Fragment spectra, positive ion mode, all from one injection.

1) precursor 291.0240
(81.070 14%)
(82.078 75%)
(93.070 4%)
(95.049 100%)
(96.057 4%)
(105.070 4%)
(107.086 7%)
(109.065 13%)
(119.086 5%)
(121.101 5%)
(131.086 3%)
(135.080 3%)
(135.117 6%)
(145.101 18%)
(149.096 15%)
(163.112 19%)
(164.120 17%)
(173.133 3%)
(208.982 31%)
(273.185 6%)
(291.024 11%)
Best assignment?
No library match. Ranked ion formulas (unconfirmed): C15H12ClO2S+ 0.81. The first would be C15H11ClO2S as [M+H]+. If C15H12ClO2S+: peaks explained: 208.982 C10H6ClOS+, 109.065 C7H9O+, 95.049 C6H7O+, 93.070 C7H9+. Eluted at 8.6 min.

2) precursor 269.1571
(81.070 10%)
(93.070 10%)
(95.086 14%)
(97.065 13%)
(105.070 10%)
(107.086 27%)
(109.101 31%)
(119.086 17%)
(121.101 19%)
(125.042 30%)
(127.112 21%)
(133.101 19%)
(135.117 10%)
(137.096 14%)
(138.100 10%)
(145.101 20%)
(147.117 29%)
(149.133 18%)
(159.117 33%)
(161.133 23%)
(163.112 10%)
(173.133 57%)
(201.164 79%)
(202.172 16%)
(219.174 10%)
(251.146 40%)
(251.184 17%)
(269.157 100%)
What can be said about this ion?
Tentative composition C15H25O2S+. Eluted at 8.5 min.
Assigned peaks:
- 81.070 C6H9+
- 93.070 C7H9+
- 95.086 C7H11+
- 97.065 C6H9O+
- 105.070 C8H9+
- 107.086 C8H11+
- 109.101 C8H13+
- 119.086 C9H11+
- 121.101 C9H13+
- 125.042 C7H9S+
- 127.112 C8H15O+
- 133.101 C10H13+
- 135.117 C10H15+
- 137.096 C9H13O+
- 145.101 C11H13+
- 147.117 C11H15+
- 149.133 C11H17+
- 159.117 C12H15+
- 161.133 C12H17+
- 163.112 C11H15O+
- 173.133 C13H17+
- 201.164 C15H21+
- 202.172 C15H22+•
- 219.174 C15H23O+
- 251.146 C15H23OS+
- 269.157 precursor

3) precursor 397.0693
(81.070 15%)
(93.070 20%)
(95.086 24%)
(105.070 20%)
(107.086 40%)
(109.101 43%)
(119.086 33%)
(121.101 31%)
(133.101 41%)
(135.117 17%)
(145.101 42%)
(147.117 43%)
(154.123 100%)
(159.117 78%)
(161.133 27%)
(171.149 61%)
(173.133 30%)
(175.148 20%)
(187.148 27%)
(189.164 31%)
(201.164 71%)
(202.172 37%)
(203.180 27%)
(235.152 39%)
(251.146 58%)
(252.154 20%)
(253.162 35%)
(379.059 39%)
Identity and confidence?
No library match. Ranked ion formulas (unconfirmed): C16H22BrN4OS+ 0.42. Losses from the precursor: H2O to 379.059. By mass alone: 173.133 C13H17+, 171.149 C9H19N2O+, 161.133 C12H17+, 159.117 C12H15+, 154.123 C9H16NO+, 147.117 C11H15+, 145.101 C11H13+, 135.117 C10H15+, 133.101 C10H13+, 121.101 C9H13+, 119.086 C9H11+, 109.101 C8H13+, 107.086 C8H11+, 105.070 C8H9+, 95.086 C7H11+, 93.070 C7H9+, 81.070 C6H9+. Eluted at 8.7 min.

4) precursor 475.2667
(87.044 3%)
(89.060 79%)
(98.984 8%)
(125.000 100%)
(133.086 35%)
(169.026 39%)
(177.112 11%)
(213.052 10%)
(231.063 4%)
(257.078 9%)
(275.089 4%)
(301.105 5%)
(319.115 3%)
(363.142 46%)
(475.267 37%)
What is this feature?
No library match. Ranked ion formulas (unconfirmed): C25H40NaO7+ 0.27. By mass alone: 133.086 C6H13O3+, 89.060 C4H9O2+. Often a marker: 133.086 (polyethylene glycol unit), 89.060 (polyethylene glycol unit); isomers are possible. Eluted at 8.7 min.

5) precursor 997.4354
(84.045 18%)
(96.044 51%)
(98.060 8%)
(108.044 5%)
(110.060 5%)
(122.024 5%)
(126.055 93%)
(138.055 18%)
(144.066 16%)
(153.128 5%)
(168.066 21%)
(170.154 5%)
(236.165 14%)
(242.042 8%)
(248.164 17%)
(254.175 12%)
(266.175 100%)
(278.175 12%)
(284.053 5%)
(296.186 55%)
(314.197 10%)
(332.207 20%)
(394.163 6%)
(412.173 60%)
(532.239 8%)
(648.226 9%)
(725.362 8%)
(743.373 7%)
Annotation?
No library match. No formula scored well. By mass alone: 170.154 C10H20NO+, 168.066 C8H10NO3+, 144.066 C6H10NO3+, 138.055 C7H8NO2+, 126.055 C6H8NO2+, 108.044 C6H6NO+, 98.060 C5H8NO+, 96.044 C5H6NO+, 84.045 C4H6NO+. Often a marker: 84.045 (glutamate or glutamine fragment); isomers are possible. Eluted at 8.5 min.

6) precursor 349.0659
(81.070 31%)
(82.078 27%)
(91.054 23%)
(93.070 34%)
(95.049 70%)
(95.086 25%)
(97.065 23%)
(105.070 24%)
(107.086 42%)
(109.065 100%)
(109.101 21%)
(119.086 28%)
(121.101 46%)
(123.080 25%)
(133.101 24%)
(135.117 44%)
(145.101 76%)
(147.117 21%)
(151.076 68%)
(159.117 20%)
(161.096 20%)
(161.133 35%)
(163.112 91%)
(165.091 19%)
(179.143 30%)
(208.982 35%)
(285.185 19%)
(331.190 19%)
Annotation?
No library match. Ranked ion formulas (unconfirmed): C18H18ClO3S+ 0.10. By mass alone: 151.076 C9H11O2+, 147.117 C11H15+, 145.101 C11H13+, 135.117 C10H15+, 133.101 C10H13+, 123.080 C8H11O+, 121.101 C9H13+, 119.086 C9H11+, 109.101 C8H13+, 109.065 C7H9O+, 107.086 C8H11+, 105.070 C8H9+, 97.065 C6H9O+, 95.086 C7H11+, 95.049 C6H7O+, 93.070 C7H9+, 91.054 C7H7+, 81.070 C6H9+. Often a marker: 91.054 (benzyl or tropylium); isomers are possible. Eluted at 8.8 min.

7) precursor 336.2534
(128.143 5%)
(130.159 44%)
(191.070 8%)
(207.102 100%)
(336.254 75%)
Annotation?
Tentative composition C20H34NO3+. Eluted at 8.5 min.
Assigned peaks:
- 128.143 C8H18N+
- 130.159 C8H20N+
- 207.102 C12H15O3+
- 336.254 precursor

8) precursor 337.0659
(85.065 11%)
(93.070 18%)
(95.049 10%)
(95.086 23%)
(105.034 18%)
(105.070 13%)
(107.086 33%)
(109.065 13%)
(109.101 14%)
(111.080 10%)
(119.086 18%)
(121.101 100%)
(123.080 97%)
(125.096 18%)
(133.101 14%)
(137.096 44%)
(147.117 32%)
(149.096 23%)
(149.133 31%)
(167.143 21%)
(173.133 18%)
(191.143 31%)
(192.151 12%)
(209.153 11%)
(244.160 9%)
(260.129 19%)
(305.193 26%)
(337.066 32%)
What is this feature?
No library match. No formula scored well. By mass alone: 133.101 C10H13+, 125.096 C8H13O+, 123.080 C8H11O+, 121.101 C9H13+, 119.086 C9H11+, 111.080 C7H11O+, 109.101 C8H13+, 109.065 C7H9O+, 107.086 C8H11+, 105.070 C8H9+, 95.086 C7H11+, 95.049 C6H7O+, 93.070 C7H9+, 85.065 C5H9O+. Eluted at 8.7 min.

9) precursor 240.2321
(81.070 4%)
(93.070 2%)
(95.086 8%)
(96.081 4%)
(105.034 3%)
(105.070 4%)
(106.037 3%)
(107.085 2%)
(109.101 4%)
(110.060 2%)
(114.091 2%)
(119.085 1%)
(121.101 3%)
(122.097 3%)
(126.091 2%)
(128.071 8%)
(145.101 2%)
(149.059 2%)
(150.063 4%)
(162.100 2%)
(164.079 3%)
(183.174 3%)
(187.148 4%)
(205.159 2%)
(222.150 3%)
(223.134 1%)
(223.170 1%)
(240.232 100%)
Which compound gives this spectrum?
Tentative composition C15H30NO+. Eluted at 8.5 min.
Assigned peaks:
- 81.070 C6H9+
- 93.070 C7H9+
- 95.086 C7H11+
- 96.081 C6H10N+
- 105.070 C8H9+
- 107.085 C8H11+
- 109.101 C8H13+
- 114.091 C6H12NO+
- 119.085 C9H11+
- 121.101 C9H13+
- 122.097 C8H12N+
- 126.091 C7H12NO+
- 183.174 C12H23O+
- 240.232 precursor

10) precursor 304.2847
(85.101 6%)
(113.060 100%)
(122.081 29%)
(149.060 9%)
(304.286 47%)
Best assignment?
Tentative composition C17H38NO3+. Eluted at 8.7 min.
Assigned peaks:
- 85.101 C6H13+
- 113.060 C6H9O2+
- 122.081 C4H12NO3+
- 304.286 precursor
Chance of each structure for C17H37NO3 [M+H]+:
- N,N-bis(2-hydroxyethyl)tridecan-1-amine oxide, CCCCCCCCCCCCC[N+]([O-])(CCO)CCO 0.44
- none of these 0.56

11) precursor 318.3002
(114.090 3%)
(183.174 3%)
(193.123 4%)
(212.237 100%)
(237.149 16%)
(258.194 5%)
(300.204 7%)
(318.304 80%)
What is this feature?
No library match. Ranked ion formulas (unconfirmed): C18H40NO3+ 0.28. Eluted at 8.7 min.

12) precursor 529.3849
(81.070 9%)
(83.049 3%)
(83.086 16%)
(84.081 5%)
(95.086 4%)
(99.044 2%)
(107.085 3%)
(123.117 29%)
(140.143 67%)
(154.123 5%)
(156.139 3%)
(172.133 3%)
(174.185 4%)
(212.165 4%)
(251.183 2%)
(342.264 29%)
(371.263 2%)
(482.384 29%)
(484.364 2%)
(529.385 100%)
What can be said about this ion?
Likely formula C28H52N2O7 ([M+H]+, ion C28H53N2O7+). Eluted at 8.5 min.
Assigned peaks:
- 81.070 C6H9+
- 83.086 C6H11+
- 84.081 C5H10N+
- 95.086 C7H11+
- 107.085 C8H11+
- 123.117 C9H15+
- 140.143 C9H18N+
- 154.123 C9H16NO+
- 156.139 C9H18NO+
- 172.133 C9H18NO2+
- 174.185 C10H24NO+
- 212.165 C12H22NO2+
- 342.264 C19H36NO4+
- 529.385 precursor

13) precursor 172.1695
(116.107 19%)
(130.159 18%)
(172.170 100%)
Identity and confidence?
Likely formula C10H21NO ([M+H]+, ion C10H22NO+). Eluted at 8.6 min.
Assigned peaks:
- 116.107 C6H14NO+
- 130.159 C8H20N+
- 172.170 precursor
Chance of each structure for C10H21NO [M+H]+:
- N,N-Dibutylacetamide, CCCCN(CCCC)C(C)=O 0.39
- none of these 0.61

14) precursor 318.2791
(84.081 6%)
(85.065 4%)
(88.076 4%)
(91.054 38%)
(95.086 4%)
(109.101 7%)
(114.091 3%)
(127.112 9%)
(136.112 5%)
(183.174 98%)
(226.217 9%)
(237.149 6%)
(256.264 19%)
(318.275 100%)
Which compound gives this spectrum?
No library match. Ranked ion formulas (unconfirmed): C21H36NO+ 0.86. The first would be C21H35NO as [M+H]+. If C21H36NO+: peaks explained: 226.217 C14H28NO+, 183.174 C12H23O+, 136.112 C9H14N+, 127.112 C8H15O+, 109.101 C8H13+, 91.054 C7H7+, 85.065 C5H9O+, 84.081 C5H10N+. Eluted at 8.6 min.

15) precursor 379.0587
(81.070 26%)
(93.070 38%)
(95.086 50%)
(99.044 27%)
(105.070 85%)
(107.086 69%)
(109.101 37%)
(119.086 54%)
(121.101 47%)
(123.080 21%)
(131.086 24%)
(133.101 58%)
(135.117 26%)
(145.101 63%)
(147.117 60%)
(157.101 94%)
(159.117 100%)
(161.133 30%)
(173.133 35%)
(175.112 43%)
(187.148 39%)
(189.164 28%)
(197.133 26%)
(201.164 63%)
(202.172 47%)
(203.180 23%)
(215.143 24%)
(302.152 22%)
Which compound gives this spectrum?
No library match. No formula scored well. By mass alone: 173.133 C13H17+, 161.133 C12H17+, 159.117 C12H15+, 157.101 C12H13+, 147.117 C11H15+, 145.101 C11H13+, 135.117 C10H15+, 133.101 C10H13+, 131.086 C10H11+, 123.080 C8H11O+, 121.101 C9H13+, 119.086 C9H11+, 109.101 C8H13+, 107.086 C8H11+, 105.070 C8H9+, 99.044 C5H7O2+, 95.086 C7H11+, 93.070 C7H9+, 81.070 C6H9+. Eluted at 8.7 min.

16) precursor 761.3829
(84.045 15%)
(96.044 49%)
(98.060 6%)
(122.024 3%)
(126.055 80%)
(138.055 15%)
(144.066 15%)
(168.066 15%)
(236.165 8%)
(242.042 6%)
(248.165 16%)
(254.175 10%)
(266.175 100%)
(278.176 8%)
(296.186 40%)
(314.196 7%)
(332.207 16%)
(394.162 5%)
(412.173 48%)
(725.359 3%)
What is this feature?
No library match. No formula scored well. By mass alone: 168.066 C8H10NO3+, 144.066 C6H10NO3+, 138.055 C7H8NO2+, 126.055 C6H8NO2+, 98.060 C5H8NO+, 96.044 C5H6NO+, 84.045 C4H6NO+. Often a marker: 84.045 (glutamate or glutamine fragment); isomers are possible. Eluted at 8.7 min.

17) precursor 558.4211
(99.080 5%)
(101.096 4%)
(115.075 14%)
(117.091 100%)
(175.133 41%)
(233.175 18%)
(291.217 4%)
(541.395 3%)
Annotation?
Tentatively PPG (9), CC(O)COC(C)COC(C)COC(C)COC(C)COC(C)COC(C)COC(C)COC(C)CO (C27H56O10, [M+NH4]+). Eluted at 8.6 min.
Assigned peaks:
- 99.080 C6H11O+
- 115.075 C6H11O2+
- 117.091 C6H13O2+
- 175.133 C9H19O3+
- 233.175 C12H25O4+
Chance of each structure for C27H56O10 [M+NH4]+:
- PPG (9), CC(O)COC(C)COC(C)COC(C)COC(C)COC(C)COC(C)COC(C)COC(C)CO 0.67
- none of these 0.33

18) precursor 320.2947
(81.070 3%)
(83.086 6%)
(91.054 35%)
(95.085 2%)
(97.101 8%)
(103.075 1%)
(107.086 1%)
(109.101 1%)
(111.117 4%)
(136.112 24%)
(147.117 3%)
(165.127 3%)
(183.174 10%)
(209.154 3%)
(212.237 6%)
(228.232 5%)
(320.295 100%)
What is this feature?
Likely formula C21H38NO ([M]+, ion C21H38NO+). Eluted at 8.6 min.
Assigned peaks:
- 81.070 C6H9+
- 83.086 C6H11+
- 91.054 C7H7+
- 95.085 C7H11+
- 97.101 C7H13+
- 111.117 C8H15+
- 136.112 C9H14N+
- 147.117 C11H15+
- 165.127 C11H17O+
- 183.174 C12H23O+
- 212.237 C14H30N+
- 228.232 C14H30NO+
- 320.295 precursor
Chance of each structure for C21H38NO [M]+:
- benzyl-(2-hydroxydodecyl)-dimethylazanium, CCCCCCCCCCC(O)C[N+](C)(C)Cc1ccccc1 0.09
- CCCCCCCCCCCC(O)[N+](C)(C)Cc1ccccc1 (in silico) 0.06
- none of these 0.85

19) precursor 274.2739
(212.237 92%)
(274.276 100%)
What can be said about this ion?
[M+H]+ of C16H35NO2; a weak lead is 2-[2-(dodecylamino)ethoxy]ethanol, CCCCCCCCCCCCNCCOCCO or something close to it. Likely class: Organonitrogen compounds. Eluted at 8.6 min.
Assigned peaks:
- 212.237 C14H30N+
- 274.276 precursor
Chance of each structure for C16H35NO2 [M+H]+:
- 2-[2-(dodecylamino)ethoxy]ethanol, CCCCCCCCCCCCNCCOCCO 0.61
- none of these 0.39

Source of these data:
Source given for the study: environmental samples
Mass spectrometer: Q Exactive
Study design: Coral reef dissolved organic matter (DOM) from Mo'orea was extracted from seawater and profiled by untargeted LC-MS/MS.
Material: seawater DOM (PPL extract)
Setting: coral reef, Mo'orea
Method: Q Exactive LC-MS/MS, PPL extract
Title: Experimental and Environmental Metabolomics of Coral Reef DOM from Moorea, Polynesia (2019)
